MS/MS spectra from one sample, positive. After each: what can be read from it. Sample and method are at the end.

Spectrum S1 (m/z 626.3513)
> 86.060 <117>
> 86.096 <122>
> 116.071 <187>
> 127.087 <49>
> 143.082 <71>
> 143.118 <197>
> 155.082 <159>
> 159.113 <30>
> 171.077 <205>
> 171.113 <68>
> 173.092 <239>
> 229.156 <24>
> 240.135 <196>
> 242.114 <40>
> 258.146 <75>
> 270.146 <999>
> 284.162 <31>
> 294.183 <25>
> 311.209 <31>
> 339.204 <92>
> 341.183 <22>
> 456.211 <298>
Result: C28H48N7O9+; most likely C28H47N7O9 as [M+H]+. No structure assigned. Class: Polypeptides. (p = 0.74). Retention 227 s.
Peak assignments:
- 86.060 C4H8NO+
- 86.096 C5H12N+
- 116.071 C5H10NO2+
- 127.087 C6H11N2O+
- 143.082 C6H11N2O2+
- 143.118 C7H15N2O+
- 155.082 C7H11N2O2+
- 171.077 C7H11N2O3+
- 171.113 C8H15N2O2+
- 173.092 C7H13N2O3+
- 240.135 C11H18N3O3+
- 456.211 C21H32N2O9+•

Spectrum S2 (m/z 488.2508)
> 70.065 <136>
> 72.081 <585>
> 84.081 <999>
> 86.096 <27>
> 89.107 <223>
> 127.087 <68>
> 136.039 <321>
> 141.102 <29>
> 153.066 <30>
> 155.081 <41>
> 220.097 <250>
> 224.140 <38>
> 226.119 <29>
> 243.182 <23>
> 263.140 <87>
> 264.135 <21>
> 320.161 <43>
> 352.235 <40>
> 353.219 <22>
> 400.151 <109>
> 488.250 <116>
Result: C24H34N5O6+; most likely C24H33N5O6 as [M+H]+. No structure assigned. This scan alone may not settle the call. (p = 0.79). Retention 228 s.
Peak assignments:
- 70.065 C4H8N+
- 72.081 C4H10N+
- 84.081 C5H10N+
- 89.107 C4H13N2+
- 127.087 C6H11N2O+
- 136.039 C7H6NO2+
- 155.081 C7H11N2O2+
- 220.097 C12H14NO3+
- 263.140 C14H19N2O3+
- 320.161 C16H22N3O4+
- 400.151 C20H22N3O6+ (loss of C4H12N2)
- 488.250 C24H34N5O6+ (precursor)
Candidates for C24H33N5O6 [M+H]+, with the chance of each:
- 35% CC(NC(=O)C1CCCN1)C(=O)NCC(=O)N1CCCC1C(=O)NC(Cc1ccccc1)C(=O)O
- 65% not listed

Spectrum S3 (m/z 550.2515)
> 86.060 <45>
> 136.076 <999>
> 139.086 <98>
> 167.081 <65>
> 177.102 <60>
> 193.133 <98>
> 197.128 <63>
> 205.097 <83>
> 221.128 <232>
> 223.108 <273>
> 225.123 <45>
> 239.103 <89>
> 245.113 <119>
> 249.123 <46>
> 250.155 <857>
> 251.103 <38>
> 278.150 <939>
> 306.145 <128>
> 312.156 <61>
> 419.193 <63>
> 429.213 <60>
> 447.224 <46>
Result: C25H36N5O9+; most likely C25H35N5O9 as [M+H]+. No structure assigned. Class: Polypeptides. This scan alone may not settle the call. (p = 0.83). Retention 228 s.
Peak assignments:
- 86.060 C4H8NO+
- 136.076 C8H10NO+
- 139.086 C7H11N2O+
- 167.081 C8H11N2O2+
- 177.102 C10H13N2O+
- 193.133 C11H17N2O+
- 197.128 C10H17N2O2+
- 205.097 C11H13N2O2+
- 221.128 C12H17N2O2+
- 223.108 C11H15N2O3+
- 225.123 C11H17N2O3+
- 239.103 C11H15N2O4+
- 245.113 C10H17N2O5+
- 249.123 C13H17N2O3+
- 250.155 C13H20N3O2+
- 278.150 C14H20N3O3+
- 306.145 C15H20N3O4+
- 312.156 C14H22N3O5+
- 419.193 C20H27N4O6+
- 447.224 C22H31N4O6+

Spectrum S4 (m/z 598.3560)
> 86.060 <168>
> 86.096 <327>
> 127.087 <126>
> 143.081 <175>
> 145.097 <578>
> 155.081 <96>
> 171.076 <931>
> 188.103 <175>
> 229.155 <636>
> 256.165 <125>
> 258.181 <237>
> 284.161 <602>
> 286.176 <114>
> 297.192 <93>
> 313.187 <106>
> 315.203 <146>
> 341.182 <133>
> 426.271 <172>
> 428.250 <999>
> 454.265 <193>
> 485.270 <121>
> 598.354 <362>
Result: C27H48N7O8+; most likely C27H47N7O8 as [M+H]+. No structure assigned. (p = 0.80). Retention 229 s.
Peak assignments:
- 86.060 C4H8NO+
- 86.096 C5H12N+
- 127.087 C6H11N2O+
- 143.081 C6H11N2O2+
- 145.097 C6H13N2O2+
- 155.081 C7H11N2O2+
- 171.076 C7H11N2O3+
- 188.103 C7H14N3O3+
- 229.155 C11H21N2O3+
- 256.165 C12H22N3O3+
- 258.181 C12H24N3O3+
- 284.161 C13H22N3O4+
- 286.176 C13H24N3O4+
- 313.187 C14H25N4O4+
- 315.203 C14H27N4O4+
- 341.182 C15H25N4O5+
- 426.271 C20H36N5O5+
- 428.250 C19H34N5O6+
- 454.265 C21H36N5O6+
- 598.354 C27H48N7O8+ (precursor)

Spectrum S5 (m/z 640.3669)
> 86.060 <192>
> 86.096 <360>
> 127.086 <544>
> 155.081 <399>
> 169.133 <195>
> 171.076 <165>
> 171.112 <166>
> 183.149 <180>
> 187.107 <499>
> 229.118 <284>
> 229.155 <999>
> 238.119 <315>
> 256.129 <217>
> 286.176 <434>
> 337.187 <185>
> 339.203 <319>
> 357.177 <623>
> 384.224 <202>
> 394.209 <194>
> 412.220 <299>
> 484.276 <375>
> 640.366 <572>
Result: C29H50N7O9+; most likely C29H49N7O9 as [M+H]+. No structure assigned. Class: Polypeptides. This scan alone may not settle the call. (p = 0.89). Retention 230 s.
Peak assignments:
- 86.060 C4H8NO+
- 86.096 C5H12N+
- 127.086 C6H11N2O+
- 155.081 C7H11N2O2+
- 169.133 C9H17N2O+
- 171.076 C7H11N2O3+
- 171.112 C8H15N2O2+
- 183.149 C10H19N2O+
- 187.107 C8H15N2O3+
- 229.118 C10H17N2O4+
- 229.155 C11H21N2O3+
- 238.119 C11H16N3O3+
- 256.129 C11H18N3O4+
- 286.176 C13H24N3O4+
- 337.187 C16H25N4O4+
- 339.203 C16H27N4O4+
- 357.177 C15H25N4O6+
- 394.209 C18H28N5O5+
- 412.220 C18H30N5O6+
- 484.276 C22H38N5O7+
- 640.366 C29H50N7O9+ (precursor)

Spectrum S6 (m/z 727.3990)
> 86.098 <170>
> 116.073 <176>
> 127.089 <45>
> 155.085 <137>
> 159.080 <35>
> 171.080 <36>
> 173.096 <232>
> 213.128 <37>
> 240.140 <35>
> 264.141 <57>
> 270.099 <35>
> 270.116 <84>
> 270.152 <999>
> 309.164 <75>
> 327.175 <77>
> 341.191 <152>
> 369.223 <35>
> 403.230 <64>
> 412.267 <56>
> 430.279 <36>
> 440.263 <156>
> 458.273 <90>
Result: C32H55N8O11+; most likely C32H54N8O11 as [M+H]+. No structure assigned. This scan alone may not settle the call. (p = 0.82). Retention 231 s.
Peak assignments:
- 155.085 C12H11+
- 173.096 C12H13O+
- 264.141 C7H18N7O4+
- 440.263 C19H34N7O5+

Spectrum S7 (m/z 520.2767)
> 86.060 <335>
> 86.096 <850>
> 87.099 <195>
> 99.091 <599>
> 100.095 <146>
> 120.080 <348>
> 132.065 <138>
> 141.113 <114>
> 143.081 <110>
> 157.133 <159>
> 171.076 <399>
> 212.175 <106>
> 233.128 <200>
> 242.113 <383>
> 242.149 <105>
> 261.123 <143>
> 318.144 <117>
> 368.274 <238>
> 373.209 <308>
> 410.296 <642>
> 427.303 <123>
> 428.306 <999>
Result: C25H38N5O7+; most likely C25H37N5O7 as [M+H]+. No structure assigned. This scan alone may not settle the call. (p = 0.73). Retention 232 s.
Peak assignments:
- 86.060 C4H8NO+
- 86.096 C5H12N+
- 99.091 C5H11N2+
- 120.080 C8H10N+
- 132.065 C5H10NO3+
- 141.113 C6H13N4+
- 143.081 C6H11N2O2+
- 157.133 C8H17N2O+
- 171.076 C7H11N2O3+
- 212.175 C11H22N3O+
- 233.128 C13H17N2O2+
- 242.113 C10H16N3O4+
- 261.123 C14H17N2O3+
- 318.144 C16H20N3O4+
- 373.209 C16H29N4O6+

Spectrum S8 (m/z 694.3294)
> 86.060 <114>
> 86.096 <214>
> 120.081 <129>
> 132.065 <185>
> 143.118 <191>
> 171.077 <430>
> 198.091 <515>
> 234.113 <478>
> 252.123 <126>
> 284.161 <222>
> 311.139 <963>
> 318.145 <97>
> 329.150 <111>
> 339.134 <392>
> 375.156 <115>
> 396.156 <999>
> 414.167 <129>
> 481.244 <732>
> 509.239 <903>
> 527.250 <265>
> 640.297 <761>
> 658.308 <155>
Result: Mass differences fit 2 H2O to 658.308, 3 H2O to 640.297. Small ions: 171.077 C7H11N2O3+, 143.118 C7H15N2O+, 132.065 C5H10NO3+, 120.081 C8H10N+, 86.096 C5H12N+, 86.060 C4H8NO+. Commonly read as 86.096 (leucine or isoleucine immonium), though other structures fit. Ranked ion formulas (unconfirmed): C32H48N5O12+ (score 0.21, explains 100%). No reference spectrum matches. Retention 232 s.

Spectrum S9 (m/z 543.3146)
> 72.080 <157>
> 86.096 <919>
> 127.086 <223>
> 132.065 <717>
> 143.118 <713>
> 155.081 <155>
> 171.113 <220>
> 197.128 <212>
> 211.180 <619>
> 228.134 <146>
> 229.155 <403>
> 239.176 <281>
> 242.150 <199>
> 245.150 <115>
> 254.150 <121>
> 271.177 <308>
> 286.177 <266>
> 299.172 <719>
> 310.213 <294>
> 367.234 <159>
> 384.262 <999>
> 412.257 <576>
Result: C24H43N6O8+; most likely C24H42N6O8 as [M+H]+. No structure assigned. This scan alone may not settle the call. (p = 0.90). Retention 232 s.
Peak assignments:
- 72.080 C4H10N+
- 86.096 C5H12N+
- 127.086 C6H11N2O+
- 132.065 C5H10NO3+
- 143.118 C7H15N2O+
- 155.081 C7H11N2O2+
- 171.113 C8H15N2O2+
- 197.128 C10H17N2O2+
- 211.180 C12H23N2O+
- 228.134 C10H18N3O3+
- 229.155 C11H21N2O3+
- 239.176 C13H23N2O2+
- 242.150 C11H20N3O3+
- 245.150 C11H21N2O4+
- 254.150 C12H20N3O3+
- 271.177 C12H23N4O3+
- 286.177 C13H24N3O4+
- 299.172 C13H23N4O4+
- 310.213 C16H28N3O3+
- 384.262 C18H34N5O4+
- 412.257 C19H34N5O5+

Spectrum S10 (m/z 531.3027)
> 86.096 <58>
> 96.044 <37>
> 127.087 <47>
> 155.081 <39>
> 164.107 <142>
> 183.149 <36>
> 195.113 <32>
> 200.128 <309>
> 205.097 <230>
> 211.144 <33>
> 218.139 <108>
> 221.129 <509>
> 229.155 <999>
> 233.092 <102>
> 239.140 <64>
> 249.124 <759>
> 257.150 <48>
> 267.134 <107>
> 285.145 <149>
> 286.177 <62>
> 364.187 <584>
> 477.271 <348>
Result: Mass differences fit 3 H2O to 477.271. Small ions: 164.107 C10H14NO+, 86.096 C5H12N+. Ranked ion formulas (unconfirmed): C24H43N4O9+ (score 0.45, explains 100%). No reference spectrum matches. Retention 233 s.

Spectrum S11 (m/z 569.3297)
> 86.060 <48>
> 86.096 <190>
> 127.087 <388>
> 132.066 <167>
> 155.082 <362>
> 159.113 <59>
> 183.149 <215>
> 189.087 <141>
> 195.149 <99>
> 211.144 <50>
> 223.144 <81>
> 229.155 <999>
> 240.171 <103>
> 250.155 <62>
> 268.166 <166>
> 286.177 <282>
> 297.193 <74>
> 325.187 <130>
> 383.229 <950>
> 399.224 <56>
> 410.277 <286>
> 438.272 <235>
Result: C26H45N6O8+; most likely C26H44N6O8 as [M+H]+. No structure assigned. This scan alone may not settle the call. (p = 0.80). Retention 233 s.
Peak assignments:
- 86.060 C4H8NO+
- 86.096 C5H12N+
- 127.087 C6H11N2O+
- 132.066 C5H10NO3+
- 155.082 C7H11N2O2+
- 159.113 C7H15N2O2+
- 183.149 C10H19N2O+
- 189.087 C7H13N2O4+
- 195.149 C11H19N2O+
- 211.144 C11H19N2O2+
- 223.144 C12H19N2O2+
- 229.155 C11H21N2O3+
- 240.171 C12H22N3O2+
- 250.155 C13H20N3O2+
- 268.166 C13H22N3O3+
- 286.177 C13H24N3O4+
- 297.193 C14H25N4O3+
- 325.187 C15H25N4O4+
- 383.229 C18H31N4O5+
- 399.224 C18H31N4O6+
- 438.272 C21H36N5O5+

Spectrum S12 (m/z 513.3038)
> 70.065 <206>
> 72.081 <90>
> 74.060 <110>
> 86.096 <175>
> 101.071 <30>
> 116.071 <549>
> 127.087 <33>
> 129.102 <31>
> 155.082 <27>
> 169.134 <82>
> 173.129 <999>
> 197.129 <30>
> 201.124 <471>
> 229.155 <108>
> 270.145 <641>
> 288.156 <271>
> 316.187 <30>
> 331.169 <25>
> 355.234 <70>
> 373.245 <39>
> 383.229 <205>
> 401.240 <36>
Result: Best ion formula, uncertain: C23H41N6O7+. (p = 0.59). Retention 235 s.
Peak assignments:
- 70.065 C4H8N+
- 72.081 C4H10N+
- 74.060 C3H8NO+
- 86.096 C5H12N+
- 116.071 C5H10NO2+
- 169.134 C9H17N2O+
- 173.129 C8H17N2O2+
- 201.124 C9H17N2O3+
- 229.155 C11H21N2O3+
- 270.145 C12H20N3O4+
- 288.156 C12H22N3O5+
- 355.234 C17H31N4O4+
- 383.229 C18H31N4O5+

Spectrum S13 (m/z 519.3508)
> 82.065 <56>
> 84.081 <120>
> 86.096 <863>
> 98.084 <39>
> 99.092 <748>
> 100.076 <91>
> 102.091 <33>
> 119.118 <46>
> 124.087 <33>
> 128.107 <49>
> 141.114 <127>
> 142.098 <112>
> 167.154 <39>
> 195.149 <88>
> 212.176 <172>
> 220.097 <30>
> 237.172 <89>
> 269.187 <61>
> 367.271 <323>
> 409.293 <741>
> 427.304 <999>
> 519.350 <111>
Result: Small ions: 142.098 C6H12N3O+, 141.114 C6H13N4+, 100.076 C5H10NO+, 99.092 C5H11N2+, 86.096 C5H12N+, 84.081 C5H10N+, 82.065 C5H8N+. Commonly read as 86.096 (leucine or isoleucine immonium), though other structures fit. Ranked ion formulas (unconfirmed): C23H47N6O7+ (score 0.45, explains 100%). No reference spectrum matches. Retention 237 s.

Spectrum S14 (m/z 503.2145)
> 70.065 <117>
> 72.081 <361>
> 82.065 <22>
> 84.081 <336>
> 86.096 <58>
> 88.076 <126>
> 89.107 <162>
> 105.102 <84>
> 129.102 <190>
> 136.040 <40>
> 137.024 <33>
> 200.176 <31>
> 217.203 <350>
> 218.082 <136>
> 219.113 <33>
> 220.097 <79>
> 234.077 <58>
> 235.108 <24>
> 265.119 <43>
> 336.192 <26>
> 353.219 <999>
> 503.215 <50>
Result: Small ions: 129.102 C6H13N2O+, 105.102 C4H13N2O+, 89.107 C4H13N2+, 88.076 C4H10NO+, 86.096 C5H12N+, 84.081 C5H10N+, 72.081 C4H10N+, 70.065 C4H8N+. Commonly read as 84.081 (lysine or pipecolate immonium), though other structures fit. Ranked ion formulas (unconfirmed): C24H31N4O8+ (score 0.26, explains 100%). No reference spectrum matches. Retention 238 s.

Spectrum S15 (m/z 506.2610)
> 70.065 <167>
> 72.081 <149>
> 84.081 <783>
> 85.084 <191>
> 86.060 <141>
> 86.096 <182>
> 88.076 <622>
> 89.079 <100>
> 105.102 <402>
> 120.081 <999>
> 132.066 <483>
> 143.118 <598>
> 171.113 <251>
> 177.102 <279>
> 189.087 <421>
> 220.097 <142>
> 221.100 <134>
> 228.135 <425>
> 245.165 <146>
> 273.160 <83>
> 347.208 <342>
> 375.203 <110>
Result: Best ion formula, uncertain: C24H36N5O7+. This ion alone may not settle the call. (p = 0.77). Retention 239 s.
Peak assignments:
- 70.065 C4H8N+
- 72.081 C4H10N+
- 84.081 C5H10N+
- 86.060 C4H8NO+
- 86.096 C5H12N+
- 88.076 C4H10NO+
- 105.102 C4H13N2O+
- 120.081 C8H10N+
- 132.066 C5H10NO3+
- 143.118 C7H15N2O+
- 171.113 C8H15N2O2+
- 177.102 C10H13N2O+
- 189.087 C7H13N2O4+
- 220.097 C12H14NO3+
- 228.135 C10H18N3O3+
- 245.165 C15H21N2O+
- 273.160 C16H21N2O2+
- 375.203 C19H27N4O4+

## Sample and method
Source: Burkholderia
Mass spectrometer: Orbitrap ID-X
Study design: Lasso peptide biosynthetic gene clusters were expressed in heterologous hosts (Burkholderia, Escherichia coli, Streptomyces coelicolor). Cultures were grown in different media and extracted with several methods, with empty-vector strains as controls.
Method: Orbitrap ID-X LC-MS/MS
Extract: butanol
Medium: 2S4G
Data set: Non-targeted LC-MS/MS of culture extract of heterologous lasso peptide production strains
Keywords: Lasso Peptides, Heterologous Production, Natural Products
